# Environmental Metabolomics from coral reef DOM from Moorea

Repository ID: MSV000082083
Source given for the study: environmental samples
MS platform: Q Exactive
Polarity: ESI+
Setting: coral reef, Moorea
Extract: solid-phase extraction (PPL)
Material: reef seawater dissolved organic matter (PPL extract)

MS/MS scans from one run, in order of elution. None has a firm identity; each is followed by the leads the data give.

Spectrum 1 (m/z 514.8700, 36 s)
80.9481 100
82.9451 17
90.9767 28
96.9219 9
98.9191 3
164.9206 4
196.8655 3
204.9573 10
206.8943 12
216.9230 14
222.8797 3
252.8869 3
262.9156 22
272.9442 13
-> Likely inorganic or metal-containing ion.

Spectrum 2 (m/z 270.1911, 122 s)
77.0600 5 C3H9O2+
87.0442 34 C4H7O2+
89.0598 38 C4H9O2+
98.0965 10
103.0756 7 C5H11O2+
126.0915 9
133.0858 9 C6H13O3+
151.0967 100 C6H15O4+
156.1026 4
163.0966 63
167.0822 4
252.0879 4
252.1258 5
252.1608 5
-> Ion C11H28NO6+, likely [M+NH4]+ of C11H24O6; structure open. This scan alone may not settle the call.

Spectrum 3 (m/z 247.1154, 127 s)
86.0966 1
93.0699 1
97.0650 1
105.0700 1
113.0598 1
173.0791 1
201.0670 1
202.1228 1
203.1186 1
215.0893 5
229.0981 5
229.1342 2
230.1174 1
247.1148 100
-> Precursor loses CH4O to 215.0893. Small ions: 105.0700 C8H9+, 97.0650 C6H9O+, 93.0699 C7H9+, 86.0966 C5H12N+. Possible markers: 86.0966 (leucine or isoleucine immonium).

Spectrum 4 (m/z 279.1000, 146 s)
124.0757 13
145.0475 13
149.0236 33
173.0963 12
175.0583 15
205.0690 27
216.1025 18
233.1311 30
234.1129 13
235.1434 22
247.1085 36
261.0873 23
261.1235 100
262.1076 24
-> Small ions: 124.0757 C7H10NO+.

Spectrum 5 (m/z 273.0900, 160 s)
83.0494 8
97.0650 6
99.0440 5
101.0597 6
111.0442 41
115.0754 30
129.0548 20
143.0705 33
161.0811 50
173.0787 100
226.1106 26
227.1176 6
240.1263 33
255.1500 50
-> Small ions: 161.0811 C7H13O4+, 143.0705 C7H11O3+, 129.0548 C6H9O3+, 115.0754 C6H11O2+, 111.0442 C6H7O2+, 101.0597 C5H9O2+, 99.0440 C5H7O2+, 97.0650 C6H9O+, 83.0494 C5H7O+.

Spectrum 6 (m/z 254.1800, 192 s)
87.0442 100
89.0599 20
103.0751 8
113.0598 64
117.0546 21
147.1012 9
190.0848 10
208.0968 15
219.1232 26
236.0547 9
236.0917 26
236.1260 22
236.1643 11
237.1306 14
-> Unassigned.

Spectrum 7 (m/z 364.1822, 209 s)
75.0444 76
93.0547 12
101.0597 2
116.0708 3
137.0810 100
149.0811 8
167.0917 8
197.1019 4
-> Small ions: 167.0917 C6H15O5+, 149.0811 C6H13O4+, 137.0810 C5H13O4+, 93.0547 C3H9O3+, 75.0444 C3H7O2+.

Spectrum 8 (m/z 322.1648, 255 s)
154.0866 14 C8H12NO2+
160.0757 25 C10H10NO+
204.1019 9 C12H14NO2+
218.1540 7 C14H20NO+
244.1334 8 C15H18NO2+
258.1161 7
262.1440 34 C15H20NO3+
274.1449 7 C16H20NO3+
276.1249 10
290.1023 8
304.1195 17
304.1552 20 C17H22NO4+
304.1910 13
322.1656 100 C17H24NO5+ precursor
-> Ion formula probably C17H24NO5+.

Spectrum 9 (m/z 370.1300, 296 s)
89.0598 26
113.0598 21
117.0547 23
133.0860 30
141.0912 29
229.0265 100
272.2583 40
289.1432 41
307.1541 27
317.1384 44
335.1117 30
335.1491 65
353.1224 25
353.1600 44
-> Small ions: 141.0912 C8H13O2+, 133.0860 C6H13O3+, 117.0547 C5H9O3+, 113.0598 C6H9O2+, 89.0598 C4H9O2+. Possible markers: 133.0860 (polyethylene glycol unit), 89.0598 (polyethylene glycol unit).

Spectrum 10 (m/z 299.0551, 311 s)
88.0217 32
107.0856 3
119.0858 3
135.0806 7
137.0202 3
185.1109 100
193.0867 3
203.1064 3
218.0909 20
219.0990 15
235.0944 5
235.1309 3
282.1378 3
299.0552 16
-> Precursor loses SO3 to 219.0990.

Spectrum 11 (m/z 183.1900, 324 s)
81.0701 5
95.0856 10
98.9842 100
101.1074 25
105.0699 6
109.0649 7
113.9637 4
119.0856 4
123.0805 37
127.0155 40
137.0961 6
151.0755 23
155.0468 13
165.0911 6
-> Unassigned.

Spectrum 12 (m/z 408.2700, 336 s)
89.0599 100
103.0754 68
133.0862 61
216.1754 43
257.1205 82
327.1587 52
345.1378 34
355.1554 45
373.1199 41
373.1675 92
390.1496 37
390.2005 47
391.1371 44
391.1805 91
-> Small ions: 133.0862 C6H13O3+, 103.0754 C5H11O2+, 89.0599 C4H9O2+. Possible markers: 133.0862 (polyethylene glycol unit), 89.0599 (polyethylene glycol unit).

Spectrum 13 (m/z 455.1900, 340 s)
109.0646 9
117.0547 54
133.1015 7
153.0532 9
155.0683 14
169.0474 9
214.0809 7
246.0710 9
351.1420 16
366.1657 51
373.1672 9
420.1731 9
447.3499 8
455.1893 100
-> Small ions: 133.1015 C10H13+, 117.0547 C5H9O3+, 109.0646 C7H9O+.

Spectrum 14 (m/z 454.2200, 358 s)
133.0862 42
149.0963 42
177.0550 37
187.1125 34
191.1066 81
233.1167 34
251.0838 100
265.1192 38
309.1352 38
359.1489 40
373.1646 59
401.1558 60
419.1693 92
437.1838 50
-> Small ions: 149.0963 C10H13O+, 133.0862 C6H13O3+. Possible markers: 133.0862 (polyethylene glycol unit).

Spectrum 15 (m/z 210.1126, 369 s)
98.9841 1
119.0857 1
136.0757 2 C8H10NO+
149.0832 1
150.0914 6 C9H12NO+
154.0861 1 C8H12NO2+
164.0705 1
164.1063 1 C10H14NO+
182.1538 1
192.1020 17 C11H14NO2+
192.1382 12
210.1127 100 C11H16NO3+ precursor
-> Ion C11H16NO3+, likely [M+H]+ of C11H15NO3; structure open.
